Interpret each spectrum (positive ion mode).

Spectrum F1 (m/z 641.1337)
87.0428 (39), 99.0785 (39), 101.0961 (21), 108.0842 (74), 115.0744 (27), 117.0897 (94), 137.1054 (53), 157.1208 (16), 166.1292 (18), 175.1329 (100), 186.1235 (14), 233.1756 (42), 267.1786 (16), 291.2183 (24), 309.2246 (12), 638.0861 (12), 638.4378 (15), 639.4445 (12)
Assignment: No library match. No confident formula. By mass alone: 101.0961 C6H13O+. Elutes at 556 s.

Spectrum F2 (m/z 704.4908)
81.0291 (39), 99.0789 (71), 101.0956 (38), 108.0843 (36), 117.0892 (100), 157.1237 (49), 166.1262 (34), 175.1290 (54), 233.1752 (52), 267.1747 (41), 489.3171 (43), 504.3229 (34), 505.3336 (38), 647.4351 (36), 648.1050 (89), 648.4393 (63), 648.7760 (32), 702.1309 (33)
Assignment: Best ion formula, uncertain: C37H70NO11+. The call may need more than this one scan. Elutes at 559 s.

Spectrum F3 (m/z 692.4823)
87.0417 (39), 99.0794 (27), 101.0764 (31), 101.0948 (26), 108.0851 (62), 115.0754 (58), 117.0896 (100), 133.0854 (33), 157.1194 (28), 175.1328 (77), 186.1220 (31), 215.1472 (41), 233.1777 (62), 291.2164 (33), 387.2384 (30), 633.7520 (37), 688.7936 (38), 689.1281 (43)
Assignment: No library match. No confident formula. By mass alone: 115.0754 C6H11O2+. Elutes at 544 s.

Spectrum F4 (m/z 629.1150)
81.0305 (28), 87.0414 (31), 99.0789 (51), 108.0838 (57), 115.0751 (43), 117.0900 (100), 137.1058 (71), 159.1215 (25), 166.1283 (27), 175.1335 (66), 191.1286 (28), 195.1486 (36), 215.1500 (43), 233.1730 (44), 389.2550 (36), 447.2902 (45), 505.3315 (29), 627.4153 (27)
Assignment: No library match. No confident formula. By mass alone: 115.0751 C6H11O2+. Elutes at 544 s.

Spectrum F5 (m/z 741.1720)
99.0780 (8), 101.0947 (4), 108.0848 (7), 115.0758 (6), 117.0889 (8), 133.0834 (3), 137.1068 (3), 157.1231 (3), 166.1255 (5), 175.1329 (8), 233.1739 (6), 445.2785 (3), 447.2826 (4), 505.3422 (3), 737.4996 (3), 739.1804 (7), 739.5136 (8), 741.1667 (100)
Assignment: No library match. No confident formula. By mass alone: 137.1068 C8H13N2+, 115.0758 C6H11O2+. Elutes at 555 s.

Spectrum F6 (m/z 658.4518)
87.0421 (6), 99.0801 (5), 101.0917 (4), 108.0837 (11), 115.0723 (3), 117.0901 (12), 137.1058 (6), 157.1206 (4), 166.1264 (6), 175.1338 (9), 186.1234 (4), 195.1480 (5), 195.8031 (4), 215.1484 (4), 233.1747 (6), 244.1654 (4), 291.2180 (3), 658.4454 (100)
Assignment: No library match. No confident formula. By mass alone: 99.0801 C6H11O+. Elutes at 541 s.

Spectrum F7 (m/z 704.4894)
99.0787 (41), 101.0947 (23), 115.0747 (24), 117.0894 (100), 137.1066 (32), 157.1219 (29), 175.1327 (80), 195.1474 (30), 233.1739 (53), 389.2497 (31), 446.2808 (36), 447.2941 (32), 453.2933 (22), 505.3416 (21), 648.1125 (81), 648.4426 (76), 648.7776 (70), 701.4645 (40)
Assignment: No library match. No confident formula. By mass alone: 157.1219 C9H17O2+, 137.1066 C8H13N2+. Elutes at 561 s.

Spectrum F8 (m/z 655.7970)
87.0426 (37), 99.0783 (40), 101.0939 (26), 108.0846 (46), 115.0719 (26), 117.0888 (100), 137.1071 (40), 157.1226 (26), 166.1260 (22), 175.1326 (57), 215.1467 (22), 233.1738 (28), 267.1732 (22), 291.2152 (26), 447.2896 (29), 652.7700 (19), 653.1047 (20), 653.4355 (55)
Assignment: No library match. No confident formula. By mass alone: 157.1226 C9H17O2+, 137.1071 C8H13N2+. Elutes at 553 s.

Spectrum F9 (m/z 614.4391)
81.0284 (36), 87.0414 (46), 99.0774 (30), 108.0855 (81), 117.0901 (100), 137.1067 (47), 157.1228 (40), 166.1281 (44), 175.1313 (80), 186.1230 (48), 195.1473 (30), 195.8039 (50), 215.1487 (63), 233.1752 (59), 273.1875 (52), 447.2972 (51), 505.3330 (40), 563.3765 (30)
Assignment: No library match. No confident formula. By mass alone: 137.1067 C8H13N2+. Elutes at 548 s.

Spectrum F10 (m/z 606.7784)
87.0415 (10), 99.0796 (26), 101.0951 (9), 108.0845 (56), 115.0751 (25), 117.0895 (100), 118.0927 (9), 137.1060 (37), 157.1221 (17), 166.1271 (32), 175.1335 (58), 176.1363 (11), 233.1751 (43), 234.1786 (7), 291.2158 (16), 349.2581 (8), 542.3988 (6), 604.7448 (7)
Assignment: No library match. No confident formula. By mass alone: 157.1221 C9H17O2+, 115.0751 C6H11O2+. Elutes at 550 s.

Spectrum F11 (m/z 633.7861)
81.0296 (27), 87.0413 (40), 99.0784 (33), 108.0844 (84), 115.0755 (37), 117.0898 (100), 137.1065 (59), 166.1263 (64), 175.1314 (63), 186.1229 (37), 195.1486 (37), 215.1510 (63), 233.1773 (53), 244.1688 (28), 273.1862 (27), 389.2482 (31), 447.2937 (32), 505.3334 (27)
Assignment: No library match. No confident formula. By mass alone: 137.1065 C8H13N2+, 115.0755 C6H11O2+. Elutes at 560 s.

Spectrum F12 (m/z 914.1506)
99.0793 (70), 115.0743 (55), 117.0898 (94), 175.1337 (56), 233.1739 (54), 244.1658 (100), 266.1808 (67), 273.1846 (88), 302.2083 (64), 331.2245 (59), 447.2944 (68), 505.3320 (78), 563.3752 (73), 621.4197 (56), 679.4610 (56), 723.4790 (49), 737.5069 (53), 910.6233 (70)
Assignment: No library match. No confident formula. Elutes at 537 s.

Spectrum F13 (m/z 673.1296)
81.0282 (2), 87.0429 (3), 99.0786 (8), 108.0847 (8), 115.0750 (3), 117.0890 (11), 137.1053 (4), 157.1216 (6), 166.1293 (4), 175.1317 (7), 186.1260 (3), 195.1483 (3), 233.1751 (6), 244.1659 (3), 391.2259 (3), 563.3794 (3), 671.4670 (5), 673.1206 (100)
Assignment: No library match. No confident formula. By mass alone: 115.0750 C6H11O2+. Elutes at 538 s.

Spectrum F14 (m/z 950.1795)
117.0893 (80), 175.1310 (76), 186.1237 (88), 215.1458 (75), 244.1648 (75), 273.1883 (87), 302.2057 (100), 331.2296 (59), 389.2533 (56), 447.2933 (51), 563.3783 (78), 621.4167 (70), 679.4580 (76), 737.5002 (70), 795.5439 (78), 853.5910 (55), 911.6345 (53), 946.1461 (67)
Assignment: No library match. No confident formula. Elutes at 563 s.

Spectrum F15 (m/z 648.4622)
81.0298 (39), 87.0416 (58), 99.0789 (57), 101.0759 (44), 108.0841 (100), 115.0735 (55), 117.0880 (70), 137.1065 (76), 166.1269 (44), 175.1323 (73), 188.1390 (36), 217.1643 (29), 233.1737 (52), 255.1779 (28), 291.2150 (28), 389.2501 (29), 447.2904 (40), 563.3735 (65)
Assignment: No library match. No confident formula. By mass alone: 137.1065 C8H13N2+. Elutes at 554 s.

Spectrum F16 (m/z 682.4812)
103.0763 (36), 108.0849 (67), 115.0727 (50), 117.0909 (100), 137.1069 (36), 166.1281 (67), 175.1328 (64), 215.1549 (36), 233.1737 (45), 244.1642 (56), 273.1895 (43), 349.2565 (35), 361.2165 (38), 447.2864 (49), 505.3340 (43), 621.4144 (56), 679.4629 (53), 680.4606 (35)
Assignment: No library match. No confident formula. By mass alone: 137.1069 C8H13N2+, 117.0909 C6H13O2+. Elutes at 562 s.

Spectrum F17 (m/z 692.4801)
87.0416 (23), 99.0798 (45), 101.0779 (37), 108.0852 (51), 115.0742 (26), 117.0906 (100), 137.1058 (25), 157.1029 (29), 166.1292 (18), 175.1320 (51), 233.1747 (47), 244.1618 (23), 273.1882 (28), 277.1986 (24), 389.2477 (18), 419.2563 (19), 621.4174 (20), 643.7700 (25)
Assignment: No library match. No confident formula. By mass alone: 117.0906 C6H13O2+. Elutes at 545 s.

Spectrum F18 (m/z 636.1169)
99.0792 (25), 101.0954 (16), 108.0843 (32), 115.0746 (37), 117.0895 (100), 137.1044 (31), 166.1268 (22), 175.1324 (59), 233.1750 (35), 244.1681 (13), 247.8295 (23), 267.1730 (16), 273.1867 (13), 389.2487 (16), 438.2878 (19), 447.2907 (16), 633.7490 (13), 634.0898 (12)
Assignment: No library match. No confident formula. Elutes at 542 s.

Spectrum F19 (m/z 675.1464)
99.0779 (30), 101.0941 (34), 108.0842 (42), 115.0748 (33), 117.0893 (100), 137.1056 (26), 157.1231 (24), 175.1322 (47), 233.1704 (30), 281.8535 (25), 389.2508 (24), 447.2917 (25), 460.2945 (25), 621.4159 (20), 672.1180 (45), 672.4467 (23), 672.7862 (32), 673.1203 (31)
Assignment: Best ion formula, uncertain: C36H28NaO12+. This scan alone may not settle the call. Much of the strong signal is not assigned to this ion. Elutes at 564 s.

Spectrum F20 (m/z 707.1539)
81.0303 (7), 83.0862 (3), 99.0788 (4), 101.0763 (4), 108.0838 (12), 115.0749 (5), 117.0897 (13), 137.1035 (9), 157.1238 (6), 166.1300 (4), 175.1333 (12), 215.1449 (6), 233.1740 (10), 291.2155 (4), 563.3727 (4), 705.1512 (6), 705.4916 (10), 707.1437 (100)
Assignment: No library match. No confident formula. By mass alone: 115.0749 C6H11O2+. Elutes at 543 s.

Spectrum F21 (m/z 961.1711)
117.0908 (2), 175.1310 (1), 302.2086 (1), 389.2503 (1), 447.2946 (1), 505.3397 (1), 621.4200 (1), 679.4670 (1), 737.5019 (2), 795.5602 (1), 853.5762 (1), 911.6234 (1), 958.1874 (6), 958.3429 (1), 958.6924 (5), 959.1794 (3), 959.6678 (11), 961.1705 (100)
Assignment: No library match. No confident formula. By mass alone: 117.0908 C6H13O2+. Elutes at 563 s.

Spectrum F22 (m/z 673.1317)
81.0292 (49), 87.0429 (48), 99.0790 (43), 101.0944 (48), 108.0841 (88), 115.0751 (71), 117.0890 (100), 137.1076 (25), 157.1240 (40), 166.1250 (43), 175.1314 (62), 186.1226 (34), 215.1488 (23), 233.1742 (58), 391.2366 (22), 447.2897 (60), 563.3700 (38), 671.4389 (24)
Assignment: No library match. No confident formula. By mass alone: 137.1076 C8H13N2+, 115.0751 C6H11O2+. Elutes at 537 s.

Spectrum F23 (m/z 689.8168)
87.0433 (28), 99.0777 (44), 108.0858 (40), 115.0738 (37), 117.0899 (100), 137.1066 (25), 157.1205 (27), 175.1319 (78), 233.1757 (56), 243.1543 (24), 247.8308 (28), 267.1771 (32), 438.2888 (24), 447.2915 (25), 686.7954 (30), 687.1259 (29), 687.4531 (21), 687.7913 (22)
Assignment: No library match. No confident formula. By mass alone: 137.1066 C8H13N2+, 87.0433 C4H7O2+. Elutes at 563 s.

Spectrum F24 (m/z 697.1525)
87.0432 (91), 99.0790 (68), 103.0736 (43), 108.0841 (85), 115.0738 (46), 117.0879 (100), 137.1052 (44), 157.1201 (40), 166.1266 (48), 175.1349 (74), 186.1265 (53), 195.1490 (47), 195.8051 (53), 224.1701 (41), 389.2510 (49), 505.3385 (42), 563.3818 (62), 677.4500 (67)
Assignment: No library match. No confident formula. By mass alone: 87.0432 C4H7O2+. Elutes at 559 s.

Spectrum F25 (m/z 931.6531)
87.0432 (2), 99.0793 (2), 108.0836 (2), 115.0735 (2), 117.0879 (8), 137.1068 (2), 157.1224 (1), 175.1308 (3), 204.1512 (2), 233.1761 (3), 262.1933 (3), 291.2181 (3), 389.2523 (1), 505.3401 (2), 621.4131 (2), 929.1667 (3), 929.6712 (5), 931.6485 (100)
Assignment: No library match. No confident formula. By mass alone: 157.1224 C9H17O2+, 137.1068 C8H13N2+, 87.0432 C4H7O2+. Elutes at 548 s.
